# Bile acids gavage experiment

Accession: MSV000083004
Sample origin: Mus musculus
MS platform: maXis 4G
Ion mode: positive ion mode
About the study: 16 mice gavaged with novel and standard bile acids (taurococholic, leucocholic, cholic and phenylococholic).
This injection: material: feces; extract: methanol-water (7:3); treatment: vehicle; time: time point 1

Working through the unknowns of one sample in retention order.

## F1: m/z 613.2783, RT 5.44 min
180.1035=17 C10H14NO2+
202.0841=37
227.1437=13 C16H19O+
313.1510=25
325.1484=18
335.2436=12
337.2512=23
338.2505=11
355.2614=14
357.2720=13
462.2636=100
463.2714=22 C23H43O7S+
464.2613=13
465.2569=15
467.2624=12
498.2853=15
536.2408=12
611.3064=14
Interpretation: Tentative composition C26H49N2O10S2+. Confidence 0.56.
Possible structures for C26H45NO10S2 [M+NH4]+ (probability): 0.33 3-Sulfocholyltaurine, CC(CCC(=O)NCCS(=O)(=O)O)C1CCC2C3C(O)CC4CC(OS(=O)(=O)O)CCC4(C)C3CC(O)C12C; 0.67 something else

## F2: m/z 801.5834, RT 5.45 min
135.1207=2
159.1213=4
161.1332=2
180.1024=2
245.1507=4
313.2163=3
319.2381=3
337.2468=6
353.2436=2
355.2610=100 C24H35O2+
356.2676=22
357.2751=27
358.2826=7
373.2717=63 C24H37O3+
374.2770=16
391.2830=12 C24H39O4+
392.2828=2
407.2772=2
Interpretation: Tentative composition C48H81O9+. A better scan would help confirm this. Confidence 0.77.
Possible structures for C48H80O9 [M+H]+ (probability): 0.13 CC(CCC(=O)O)C1CCC(C)C2C(O)CC3CC(OC(=O)CCC(C)C4CCC5C6C(O)CC7CC(O)CCC7(C)C6CC(O)C45C)CCC3(C)C2CC(O)C1; 0.87 something else

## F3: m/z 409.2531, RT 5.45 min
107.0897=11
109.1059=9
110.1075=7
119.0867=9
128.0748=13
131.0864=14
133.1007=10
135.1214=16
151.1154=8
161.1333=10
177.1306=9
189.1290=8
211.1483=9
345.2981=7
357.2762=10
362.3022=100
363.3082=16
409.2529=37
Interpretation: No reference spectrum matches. No formula scored well. Fragments with one fitting formula: 161.1333 C12H17+, 131.0864 C10H11+, 119.0867 C9H11+.

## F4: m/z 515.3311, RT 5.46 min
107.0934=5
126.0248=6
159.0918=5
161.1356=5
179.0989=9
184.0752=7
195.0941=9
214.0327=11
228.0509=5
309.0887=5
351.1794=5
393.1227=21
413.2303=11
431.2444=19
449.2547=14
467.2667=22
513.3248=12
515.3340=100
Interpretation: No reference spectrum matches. No formula scored well. Fragments with one fitting formula: 159.0918 C10H11N2+.

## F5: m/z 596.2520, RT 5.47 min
126.0253=14
180.1024=56 C10H14NO2+
199.1488=19 C15H19+
208.0657=14 C7H14NO4S+
209.1352=21 C13H21S+
210.0930=17 C14H12NO+
227.1468=23 C13H23OS+
227.1802=15 C17H23+
229.1592=12 C16H21O+
238.0855=31 C15H12NO2+
256.0955=17
319.2423=20 C24H31+
323.1744=21
335.2354=12 C24H31O+
337.2510=84 C24H33O+
462.2659=100
463.2655=31
478.2583=15
Interpretation: Tentatively 3-Sulfocholyltaurine, CC(CCC(=O)NCCS(=O)(=O)O)C1CCC2C3C(O)CC4CC(OS(=O)(=O)O)CCC4(C)C3CC(O)C12C or a related isomer (C26H45NO10S2, [M+H]+). Likely class: Steroids and steroid derivatives. Confidence 0.52.
Possible structures for C26H45NO10S2 [M+H]+ (probability): 0.35 3-Sulfocholyltaurine, CC(CCC(=O)NCCS(=O)(=O)O)C1CCC2C3C(O)CC4CC(OS(=O)(=O)O)CCC4(C)C3CC(O)C12C; 0.05 CC(CCC(=O)NCCS(=O)(=O)O)C1CCC2C3C(OS(=O)(=O)O)CC4CC(O)CCC4(C)C3CC(O)C12C; 0.03 CC(CCC(=O)NCCS(=O)(=O)O)C1CCC2C3C(O)CC4CC(O)CCC4(C)C3CC(OS(=O)(=O)O)C12C (in silico); 0.57 something else

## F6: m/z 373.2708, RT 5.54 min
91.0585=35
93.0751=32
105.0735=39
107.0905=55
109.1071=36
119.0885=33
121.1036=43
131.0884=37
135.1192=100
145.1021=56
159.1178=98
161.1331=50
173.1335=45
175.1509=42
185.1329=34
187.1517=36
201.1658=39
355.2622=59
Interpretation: The ion is C24H37O3+. Possibly formed in the source. Much of the strong signal is not assigned to this ion.

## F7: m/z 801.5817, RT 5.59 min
180.1025=8
215.1788=9 C16H23+
229.1535=7
295.1870=7
303.1707=10
337.2513=14 C24H33O+
339.2632=9
355.2614=100 C24H35O2+
356.2640=46
357.2798=85 C24H37O2+
358.2828=36
373.2704=79
391.2839=13 C24H39O4+
409.2542=7 C30H33O+
413.2055=7
413.2677=38 C26H37O4+
414.2707=8
453.2968=7
Interpretation: Tentative composition C48H81O9+. A better scan would help confirm this. Confidence 0.85.
Possible structures for C48H80O9 [M+H]+ (probability): 0.13 CC(CCC(=O)O)C1CCC(C)C2C(O)CC3CC(OC(=O)CCC(C)C4CCC5C6C(O)CC7CC(O)CCC7(C)C6CC(O)C45C)CCC3(C)C2CC(O)C1; 0.87 something else

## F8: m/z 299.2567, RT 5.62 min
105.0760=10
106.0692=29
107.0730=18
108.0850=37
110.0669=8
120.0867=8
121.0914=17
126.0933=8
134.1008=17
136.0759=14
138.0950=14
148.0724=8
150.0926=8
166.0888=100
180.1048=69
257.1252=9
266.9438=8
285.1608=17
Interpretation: Tentative composition C18H35O3+. A better scan would help confirm this. Much of the strong signal is not assigned to this ion.

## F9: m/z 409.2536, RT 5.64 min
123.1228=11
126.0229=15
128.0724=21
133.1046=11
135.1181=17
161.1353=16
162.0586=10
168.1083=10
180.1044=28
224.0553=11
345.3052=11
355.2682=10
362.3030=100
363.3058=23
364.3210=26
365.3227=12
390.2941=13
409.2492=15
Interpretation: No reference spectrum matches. No formula scored well. Fragments with one fitting formula: 135.1181 C10H15+.

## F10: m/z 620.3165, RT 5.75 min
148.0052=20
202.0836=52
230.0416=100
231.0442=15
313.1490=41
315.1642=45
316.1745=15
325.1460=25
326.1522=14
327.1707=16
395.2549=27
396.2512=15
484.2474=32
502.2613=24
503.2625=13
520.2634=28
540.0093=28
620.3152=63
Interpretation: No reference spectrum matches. Candidate ion formulas, none certain: C36H46NO8+ (score 0.09, explains 83%).

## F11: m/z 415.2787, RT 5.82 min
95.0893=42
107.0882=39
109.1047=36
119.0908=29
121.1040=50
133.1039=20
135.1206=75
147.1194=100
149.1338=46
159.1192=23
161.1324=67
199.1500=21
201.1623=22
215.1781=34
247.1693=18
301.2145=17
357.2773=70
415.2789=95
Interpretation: The ion is C24H40NaO4+. A better scan would help confirm this. Much of the strong signal is not assigned to this ion.

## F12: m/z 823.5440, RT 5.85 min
337.2354=11 C20H33O4+
355.2640=12
356.2656=9
357.2762=10
373.2628=8
391.2774=11 C26H40K+
397.3045=8
413.2666=100
414.2714=47
415.2688=13
429.2514=15 C22H37O8+
430.2392=8
431.2727=43
432.2814=17
435.2493=20 C23H40KO5+
821.4388=9
821.5225=30
823.5463=17 C48H80KO8+ precursor
Interpretation: Tentative composition C48H80KO8+. Another ion of the same compound would help confirm this. Confidence 0.56.

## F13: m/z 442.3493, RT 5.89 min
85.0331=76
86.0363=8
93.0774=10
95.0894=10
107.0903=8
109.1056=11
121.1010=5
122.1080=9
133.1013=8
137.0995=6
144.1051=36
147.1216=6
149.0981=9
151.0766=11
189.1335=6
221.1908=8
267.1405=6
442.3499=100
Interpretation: The ion is C25H48NO5+. Much of the strong signal is not assigned to this ion.

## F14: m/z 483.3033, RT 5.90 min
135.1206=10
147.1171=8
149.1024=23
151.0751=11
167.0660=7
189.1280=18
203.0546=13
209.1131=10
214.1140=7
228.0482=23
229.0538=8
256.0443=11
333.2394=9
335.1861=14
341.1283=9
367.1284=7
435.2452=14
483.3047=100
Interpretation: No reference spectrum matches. No formula scored well. Fragments with one fitting formula: 147.1171 C11H15+.

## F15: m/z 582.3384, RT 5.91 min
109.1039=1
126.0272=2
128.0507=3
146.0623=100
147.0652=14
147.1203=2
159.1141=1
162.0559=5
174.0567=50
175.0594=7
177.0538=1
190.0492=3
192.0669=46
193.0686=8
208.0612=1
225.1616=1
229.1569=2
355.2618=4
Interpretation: The ion is C34H48NO7+. A better scan would help confirm this. Much of the strong signal is not assigned to this ion.

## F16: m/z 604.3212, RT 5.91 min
107.0901=5
133.1028=5
147.1210=6
159.1154=7
170.0527=5
177.0542=6 C10H9O3+
180.0998=8 C8H15NNaO2+
205.1298=5
214.0471=100 C10H9NNaO3+
215.0486=16
230.0444=12
299.1639=5
304.1507=5 C15H23NNaO4+
355.2635=5
413.2547=14
431.2394=5
432.3060=5
604.3214=41 C34H47NNaO7+ precursor
Interpretation: C34H47NNaO7+; most likely C34H47NO7 as [M+Na]+. No structure assigned. Another ion of the same compound would help confirm this. Confidence 0.82.

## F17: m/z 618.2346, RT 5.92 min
135.1151=17
148.0058=100 C4H6NO3S+
191.0537=15
202.0867=27
230.0441=60
313.1508=51
314.1570=22
315.1633=25
325.1543=19
395.2551=66
396.2634=19
484.2446=73
485.2466=20
502.2590=47
520.2723=48 C26H43NNaO6S+
538.2838=22 C26H45NNaO7S+
558.0034=18
616.3168=16
Interpretation: Tentative composition C26H45NNaO10S2+. Confidence 0.79.

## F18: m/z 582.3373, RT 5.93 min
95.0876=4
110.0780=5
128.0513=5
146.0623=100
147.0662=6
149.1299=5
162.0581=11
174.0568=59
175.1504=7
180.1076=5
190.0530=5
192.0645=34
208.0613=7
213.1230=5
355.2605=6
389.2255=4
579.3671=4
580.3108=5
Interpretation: The ion is C34H48NO7+. A better scan would help confirm this. Much of the strong signal is not assigned to this ion.

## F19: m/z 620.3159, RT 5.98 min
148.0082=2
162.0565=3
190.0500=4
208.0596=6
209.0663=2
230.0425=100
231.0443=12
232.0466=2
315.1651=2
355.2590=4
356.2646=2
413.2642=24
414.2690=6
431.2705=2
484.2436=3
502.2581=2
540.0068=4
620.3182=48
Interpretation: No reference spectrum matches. Candidate ion formulas, none certain: C29H51NO11P+ (score 0.17, explains 89%).

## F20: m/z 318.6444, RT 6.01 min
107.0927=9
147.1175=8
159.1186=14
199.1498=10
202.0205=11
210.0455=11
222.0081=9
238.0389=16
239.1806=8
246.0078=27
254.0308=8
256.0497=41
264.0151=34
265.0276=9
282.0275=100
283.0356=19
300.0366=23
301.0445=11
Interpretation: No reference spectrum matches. No formula scored well.

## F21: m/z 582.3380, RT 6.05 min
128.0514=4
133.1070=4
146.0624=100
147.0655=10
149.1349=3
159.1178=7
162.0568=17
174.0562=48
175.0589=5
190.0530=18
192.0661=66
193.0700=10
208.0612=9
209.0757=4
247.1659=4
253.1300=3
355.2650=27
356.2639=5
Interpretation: The ion is C34H48NO7+. A better scan would help confirm this.

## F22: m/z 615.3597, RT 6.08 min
148.0052=12
162.0557=44 C9H8NO2+
190.0513=47 C10H8NO3+
208.0604=100 C10H10NO4+
209.0670=15 C7H13O7+
209.1324=7 C16H17+
230.0419=9
245.1513=7 C11H21N2O4+
313.1511=10 C15H23NO6+•
315.1647=6
337.2513=9
355.2606=52 C19H35N2O4+
356.2659=10
462.2650=19 C26H38O7+•
484.2547=7
502.2489=10
520.2629=6
536.2622=7
Interpretation: Tentative composition C34H51N2O8+. Confidence 0.65.

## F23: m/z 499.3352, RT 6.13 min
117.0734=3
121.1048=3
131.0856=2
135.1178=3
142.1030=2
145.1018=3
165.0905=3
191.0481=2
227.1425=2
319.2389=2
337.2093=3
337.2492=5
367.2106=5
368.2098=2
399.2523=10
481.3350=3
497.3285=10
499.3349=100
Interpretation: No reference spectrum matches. No formula scored well. Fragments with one fitting formula: 145.1018 C11H13+, 135.1178 C10H15+, 131.0856 C10H11+.

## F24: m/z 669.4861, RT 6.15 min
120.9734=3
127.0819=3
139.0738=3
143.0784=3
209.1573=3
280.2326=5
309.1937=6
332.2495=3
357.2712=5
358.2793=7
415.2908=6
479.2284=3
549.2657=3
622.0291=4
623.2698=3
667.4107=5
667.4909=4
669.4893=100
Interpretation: Tentative composition C36H70NaO9+. Another ion of the same compound would help confirm this.

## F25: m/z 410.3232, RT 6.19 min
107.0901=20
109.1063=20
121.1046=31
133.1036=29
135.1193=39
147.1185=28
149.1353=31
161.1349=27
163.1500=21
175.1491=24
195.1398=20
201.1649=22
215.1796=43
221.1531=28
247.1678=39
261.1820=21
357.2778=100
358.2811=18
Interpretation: The ion is C24H44NO4+. A better scan would help confirm this. Much of the strong signal is not assigned to this ion.
